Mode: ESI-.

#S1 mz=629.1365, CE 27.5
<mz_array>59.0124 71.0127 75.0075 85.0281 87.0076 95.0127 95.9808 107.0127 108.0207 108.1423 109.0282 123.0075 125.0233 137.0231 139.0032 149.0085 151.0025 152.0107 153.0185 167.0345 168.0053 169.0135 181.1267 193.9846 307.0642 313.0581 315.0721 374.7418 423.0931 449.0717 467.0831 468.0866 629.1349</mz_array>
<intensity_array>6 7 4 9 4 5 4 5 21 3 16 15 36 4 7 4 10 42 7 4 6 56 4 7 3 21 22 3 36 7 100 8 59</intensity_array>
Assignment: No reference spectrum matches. No formula scored well. Mass differences fit C6H10O5 to 467.0831. Low-mass fragments fit 108.0207 C4H2N3O-.

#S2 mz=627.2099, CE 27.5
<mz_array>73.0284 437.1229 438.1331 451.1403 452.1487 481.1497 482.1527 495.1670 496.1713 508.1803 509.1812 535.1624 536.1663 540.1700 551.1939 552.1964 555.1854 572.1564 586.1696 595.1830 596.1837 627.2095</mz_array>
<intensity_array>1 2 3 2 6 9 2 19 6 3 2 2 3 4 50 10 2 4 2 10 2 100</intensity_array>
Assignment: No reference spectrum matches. No formula scored well. Mass differences fit CH4O to 595.1830, C5H8O4 to 495.1670.

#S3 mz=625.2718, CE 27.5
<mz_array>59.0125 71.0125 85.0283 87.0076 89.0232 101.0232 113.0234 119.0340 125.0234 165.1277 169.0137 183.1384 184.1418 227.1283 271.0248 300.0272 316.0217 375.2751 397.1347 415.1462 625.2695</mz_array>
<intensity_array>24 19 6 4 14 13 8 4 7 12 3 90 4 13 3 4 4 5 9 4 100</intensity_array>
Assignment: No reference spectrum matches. Formula candidates: C28H41N4O12- (score 0.10, explains 94%).

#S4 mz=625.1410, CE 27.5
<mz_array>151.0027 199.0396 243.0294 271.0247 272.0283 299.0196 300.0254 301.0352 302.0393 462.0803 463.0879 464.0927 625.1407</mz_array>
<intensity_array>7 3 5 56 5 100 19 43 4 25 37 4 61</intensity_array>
<ion>"" "" "C13H7O5-" "" "" "" "" "C15H9O7-" "" "C21H18O12-•" "C21H19O12- (loss of C6H10O5)" "" "C27H29O17- (precursor)"</ion>
Assignment: [M-H]- of C27H30O17; a weak lead is q-Gal-glu, O=c1c(OC2OC(CO)C(O)C(O)C2O)c(-c2ccc(O)c(O)c2)oc2cc(OC3OC(CO)C(O)C(O)C3O)cc(O)c12 or something close to it. Class: Flavonoids. Estimated probability 0.65.
Structure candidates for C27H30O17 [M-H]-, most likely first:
  q-Gal-glu, O=c1c(OC2OC(CO)C(O)C(O)C2O)c(-c2ccc(O)c(O)c2)oc2cc(OC3OC(CO)C(O)C(O)C3O)cc(O)c12 (0.65)
  COC1OC(Oc2cc(O)c3c(=O)c(OC4OC(CO)C(O)C(O)C4O)c(-c4ccc(O)c(O)c4)oc3c2)C(O)C(O)C1O (0.04)
  something else (0.31)

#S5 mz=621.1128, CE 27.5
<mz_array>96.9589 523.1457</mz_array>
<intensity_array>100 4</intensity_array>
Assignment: Tentative composition C24H29O17S-.

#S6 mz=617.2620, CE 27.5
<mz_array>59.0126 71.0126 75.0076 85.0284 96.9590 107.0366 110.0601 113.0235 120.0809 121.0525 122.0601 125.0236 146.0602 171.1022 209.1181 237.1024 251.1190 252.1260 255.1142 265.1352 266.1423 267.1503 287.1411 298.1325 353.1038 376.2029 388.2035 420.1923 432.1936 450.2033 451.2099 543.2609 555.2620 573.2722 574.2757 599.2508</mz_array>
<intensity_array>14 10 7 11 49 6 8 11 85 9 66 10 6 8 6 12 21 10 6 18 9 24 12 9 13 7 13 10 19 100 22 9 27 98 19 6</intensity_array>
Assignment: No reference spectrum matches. No formula scored well. Mass differences fit CO2 to 573.2722. Low-mass fragments fit 121.0525 C5H5N4-, 107.0366 C4H3N4-.

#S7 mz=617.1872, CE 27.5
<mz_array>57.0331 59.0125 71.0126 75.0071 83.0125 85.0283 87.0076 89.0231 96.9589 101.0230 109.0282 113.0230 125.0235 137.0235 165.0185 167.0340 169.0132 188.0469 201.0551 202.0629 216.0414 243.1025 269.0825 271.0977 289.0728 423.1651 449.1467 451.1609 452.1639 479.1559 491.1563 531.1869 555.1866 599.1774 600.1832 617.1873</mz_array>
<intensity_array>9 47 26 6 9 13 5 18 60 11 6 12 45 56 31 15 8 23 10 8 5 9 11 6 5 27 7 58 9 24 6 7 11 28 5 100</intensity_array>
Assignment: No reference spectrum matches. No formula scored well. Mass differences fit H2O to 599.1774, C3H2O3 to 531.1869.

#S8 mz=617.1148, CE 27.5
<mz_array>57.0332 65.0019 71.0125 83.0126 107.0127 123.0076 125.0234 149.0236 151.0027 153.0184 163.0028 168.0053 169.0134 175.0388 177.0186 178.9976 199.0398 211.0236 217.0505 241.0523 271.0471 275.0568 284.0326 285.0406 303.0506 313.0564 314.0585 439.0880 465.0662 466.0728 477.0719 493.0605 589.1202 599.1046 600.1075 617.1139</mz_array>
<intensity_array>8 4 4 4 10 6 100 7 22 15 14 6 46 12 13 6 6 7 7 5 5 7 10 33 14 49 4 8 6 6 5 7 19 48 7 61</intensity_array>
<ion>"" "" "" "" "" "" "" "C8H5O3-" "" "C7H5O4-" "" "" "C7H5O5-" "" "C9H5O4-" "" "C12H7O3-" "" "C12H9O4-" "" "" "C14H11O6-" "" "C15H9O6-" "C15H11O7-" "C13H13O9-" "" "C19H19O12- (loss of C9H6O4)" "" "" "" "" "C27H25O15- (loss of CO)" "C28H23O15- (loss of H2O)" "" "C28H25O16- (precursor)"</ion>
Assignment: Ion C28H25O16-, likely [M-H]- of C28H26O16; structure open. Estimated probability 1.00.
Structure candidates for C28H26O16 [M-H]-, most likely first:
  O=C(OCC1OC(Oc2cc(O)c3c(c2)OC(c2ccc(O)c(O)c2)C(O)C3=O)C(O)C(O)C1O)c1cc(O)c(O)c(O)c1 (in silico) (0.10)
  something else (0.90)

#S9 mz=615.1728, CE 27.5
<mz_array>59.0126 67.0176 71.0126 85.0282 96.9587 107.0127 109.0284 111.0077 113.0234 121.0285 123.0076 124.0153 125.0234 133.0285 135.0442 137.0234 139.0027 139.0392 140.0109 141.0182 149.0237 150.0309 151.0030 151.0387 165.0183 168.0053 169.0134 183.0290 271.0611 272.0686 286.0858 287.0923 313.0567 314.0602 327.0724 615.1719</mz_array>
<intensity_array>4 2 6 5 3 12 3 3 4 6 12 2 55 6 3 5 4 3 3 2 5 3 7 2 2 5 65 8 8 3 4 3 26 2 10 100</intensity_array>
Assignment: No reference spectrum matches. Formula candidates: C31H27N4O10- (score 0.09, explains 93%).

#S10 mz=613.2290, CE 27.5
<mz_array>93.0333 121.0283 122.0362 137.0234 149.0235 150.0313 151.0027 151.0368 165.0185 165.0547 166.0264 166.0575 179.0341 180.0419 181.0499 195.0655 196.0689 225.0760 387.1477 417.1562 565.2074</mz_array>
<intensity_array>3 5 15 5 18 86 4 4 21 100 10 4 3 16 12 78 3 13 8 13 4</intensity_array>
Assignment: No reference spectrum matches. No formula scored well. Low-mass fragments fit 166.0264 C6H4N3O3-, 150.0313 C6H4N3O2-, 122.0362 C5H4N3O-.

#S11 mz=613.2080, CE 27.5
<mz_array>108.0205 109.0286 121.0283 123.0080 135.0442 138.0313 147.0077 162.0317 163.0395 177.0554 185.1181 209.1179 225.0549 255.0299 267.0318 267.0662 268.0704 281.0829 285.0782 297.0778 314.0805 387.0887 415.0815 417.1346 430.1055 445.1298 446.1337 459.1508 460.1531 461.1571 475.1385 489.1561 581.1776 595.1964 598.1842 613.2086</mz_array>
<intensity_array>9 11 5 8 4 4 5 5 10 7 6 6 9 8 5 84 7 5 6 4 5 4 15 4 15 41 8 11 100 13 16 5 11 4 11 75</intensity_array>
<ion>"" "" "" "" "" "" "" "" "C9H7O3-" "C10H9O3-" "C10H17O3-" "C12H17O3-" "C14H9O3-" "" "" "C16H11O4-" "" "C17H13O4-" "" "" "" "C23H15O6-" "C24H15O7- (loss of C11H18O3)" "" "C25H18O7-•" "C26H21O7- (loss of C9H12O3)" "" "" "C27H24O7-•" "" "" "C28H25O8- (loss of C7H8O2)" "" "C35H31O9- (loss of H2O)" "C34H30O10-•" "C35H33O10- (precursor)"</ion>
Assignment: Tentative composition C35H33O10-. Estimated probability 0.57.

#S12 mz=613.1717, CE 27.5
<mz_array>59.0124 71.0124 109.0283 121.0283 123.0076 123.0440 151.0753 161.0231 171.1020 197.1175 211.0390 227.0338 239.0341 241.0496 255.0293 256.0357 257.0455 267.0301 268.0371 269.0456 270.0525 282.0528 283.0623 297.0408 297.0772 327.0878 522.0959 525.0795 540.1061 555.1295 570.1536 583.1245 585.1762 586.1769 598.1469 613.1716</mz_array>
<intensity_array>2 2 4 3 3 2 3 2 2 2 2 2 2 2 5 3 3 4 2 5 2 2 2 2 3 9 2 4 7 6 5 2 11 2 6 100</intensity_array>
<ion>"" "" "" "" "" "" "" "" "C9H15O3-" "C11H17O3-" "" "" "" "" "" "" "C14H9O5-" "" "C15H8O5-•" "C15H9O5-" "" "C16H10O5-•" "C16H11O5-" "C16H9O6-" "C17H13O5-" "C18H15O6-" "C30H18O9-•" "" "C30H20O10-•" "C31H23O10- (loss of C3H6O)" "C32H26O10-•" "C32H23O11- (loss of C2H6)" "C33H29O10- (loss of CO)" "" "C33H26O11-•" "C34H29O11- (precursor)"</ion>
Assignment: Tentative composition C34H29O11-. Estimated probability 0.61.

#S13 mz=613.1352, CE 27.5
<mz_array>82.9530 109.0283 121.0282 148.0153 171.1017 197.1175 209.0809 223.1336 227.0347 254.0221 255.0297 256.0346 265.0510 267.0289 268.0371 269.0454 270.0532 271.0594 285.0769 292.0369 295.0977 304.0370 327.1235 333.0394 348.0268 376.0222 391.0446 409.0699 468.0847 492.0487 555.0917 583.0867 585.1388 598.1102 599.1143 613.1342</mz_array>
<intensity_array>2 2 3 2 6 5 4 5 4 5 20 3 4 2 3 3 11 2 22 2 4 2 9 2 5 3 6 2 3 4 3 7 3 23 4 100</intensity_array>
<ion>"" "" "" "" "" "" "" "" "C13H7O4-" "" "" "" "C16H9O4-" "" "C15H8O5-•" "C15H9O5-" "C15H10O5-•" "" "C16H13O5-" "" "C18H15O4-" "" "" "" "" "" "" "" "C27H16O8-•" "" "" "C31H19O12- (loss of C2H6)" "C32H25O11- (loss of CO)" "C32H22O12-•" "" "C33H25O12- (precursor)"</ion>
Assignment: Tentative composition C33H25O12-. Estimated probability 0.83.

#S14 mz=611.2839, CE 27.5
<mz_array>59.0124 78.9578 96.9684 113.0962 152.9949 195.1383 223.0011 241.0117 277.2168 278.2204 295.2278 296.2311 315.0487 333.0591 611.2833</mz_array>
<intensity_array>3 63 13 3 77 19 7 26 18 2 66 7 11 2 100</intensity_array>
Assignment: The ion is C27H48O13P-.

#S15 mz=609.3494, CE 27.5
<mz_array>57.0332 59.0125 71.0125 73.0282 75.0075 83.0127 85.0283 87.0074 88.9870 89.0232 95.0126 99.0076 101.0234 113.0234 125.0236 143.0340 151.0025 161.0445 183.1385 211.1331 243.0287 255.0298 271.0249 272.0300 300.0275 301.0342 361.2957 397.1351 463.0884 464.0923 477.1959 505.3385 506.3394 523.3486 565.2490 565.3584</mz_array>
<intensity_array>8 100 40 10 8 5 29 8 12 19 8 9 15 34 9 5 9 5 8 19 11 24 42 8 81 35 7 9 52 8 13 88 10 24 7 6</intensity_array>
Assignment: Ion C29H53O13-, likely [M-H]- of C29H54O13; structure open.

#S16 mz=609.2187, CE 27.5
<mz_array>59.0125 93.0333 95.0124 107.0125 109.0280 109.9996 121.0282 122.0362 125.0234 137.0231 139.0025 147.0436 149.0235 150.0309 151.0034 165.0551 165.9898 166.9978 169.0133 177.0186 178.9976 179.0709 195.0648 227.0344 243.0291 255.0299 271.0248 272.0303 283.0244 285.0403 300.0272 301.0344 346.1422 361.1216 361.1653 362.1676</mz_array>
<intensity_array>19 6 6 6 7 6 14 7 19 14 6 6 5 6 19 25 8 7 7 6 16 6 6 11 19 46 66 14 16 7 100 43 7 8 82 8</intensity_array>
<ion>"" "" "" "" "" "" "" "" "" "" "" "" "C8H5O3-" "" "" "C9H9O3-" "" "" "" "C9H5O4-" "" "C10H11O3-" "" "C13H7O4-" "C13H7O5-" "" "" "" "" "C15H9O6-" "C15H8O7-•" "" "" "" "C20H25O6-" ""</ion>
Assignment: Tentative composition C29H37O14-. Estimated probability 0.89.

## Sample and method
Species named by the depositors: Indigofera bungeana
Instrument: Q Exactive
Study: Reference metabolome of Indigofera bungeana, several tissues, redundant spectra removed
